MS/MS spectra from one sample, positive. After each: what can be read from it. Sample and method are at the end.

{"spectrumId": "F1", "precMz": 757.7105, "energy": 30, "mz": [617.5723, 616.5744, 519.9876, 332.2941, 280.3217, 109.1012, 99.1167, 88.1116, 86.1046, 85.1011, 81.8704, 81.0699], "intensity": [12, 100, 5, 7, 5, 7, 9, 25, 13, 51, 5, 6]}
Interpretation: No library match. No formula scored well. By mass alone: 109.1012 C8H13+, 99.1167 C7H15+, 88.1116 C5H14N+, 85.1011 C6H13+, 81.0699 C6H9+. The spectrum may be mixed. Retention time: 968 s.

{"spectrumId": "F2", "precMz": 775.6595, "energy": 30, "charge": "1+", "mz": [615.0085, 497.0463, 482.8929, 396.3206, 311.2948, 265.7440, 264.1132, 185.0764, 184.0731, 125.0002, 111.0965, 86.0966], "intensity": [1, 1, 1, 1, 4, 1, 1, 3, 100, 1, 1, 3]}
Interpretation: Probably SM 39:1;O2, C44H89N2O6P, as [M+H]+. The selected precursor is its M+2 isotope peak. Confidence 0.75. Retention time: 968 s.

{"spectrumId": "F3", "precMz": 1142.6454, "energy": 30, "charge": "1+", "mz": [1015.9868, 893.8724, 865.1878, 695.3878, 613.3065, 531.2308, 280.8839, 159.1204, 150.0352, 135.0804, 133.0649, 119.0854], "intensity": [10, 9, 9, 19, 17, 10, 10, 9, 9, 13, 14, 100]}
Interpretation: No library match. No formula scored well. By mass alone: 135.0804 C9H11O+, 119.0854 C9H11+. Retention time: 968 s.

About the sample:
Sample origin: Caenorhabditis elegans
Mass spectrometer: Thermo Orbitrap ID-X Tribrid
Time: day 1 adult
Medium: NGM plates with OP50, 51 mM NaCl
Material: whole worms (day 1 adults)
Method: positive mode lipidomics, C18
Genotype: osm-8(dr170) mutant
Run details: sample source: C.Elegans tissue
Dataset: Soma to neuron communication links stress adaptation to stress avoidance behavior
